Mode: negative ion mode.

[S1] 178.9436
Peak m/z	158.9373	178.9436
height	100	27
Likely inorganic or metal-containing ion. It comes off at 12.8 min. Energy setting: 30.

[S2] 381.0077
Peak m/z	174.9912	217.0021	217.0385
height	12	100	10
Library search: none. Ranked ion formulas (unconfirmed): C13H15Cl2N2O5S- 0.46. It comes off at 9.6 min. Energy setting: 30.

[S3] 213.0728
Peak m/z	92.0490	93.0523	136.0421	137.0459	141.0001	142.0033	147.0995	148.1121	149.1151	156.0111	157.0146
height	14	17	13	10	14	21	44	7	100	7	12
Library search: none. No confident formula. The spectrum may be mixed. It comes off at 9.9 min. Energy setting: 30.

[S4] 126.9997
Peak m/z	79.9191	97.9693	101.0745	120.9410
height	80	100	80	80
Likely inorganic or metal-containing ion. It comes off at 12.8 min. Energy setting: 30.

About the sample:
Organism or sample type: Homo sapiens
MS platform: Thermo Q Exactive Plus Orbitrap
Sample metadata: method: CSH, negative mode; material: jejunum lumen supernatant; time: time point 10; factor: Time point 10
Dataset: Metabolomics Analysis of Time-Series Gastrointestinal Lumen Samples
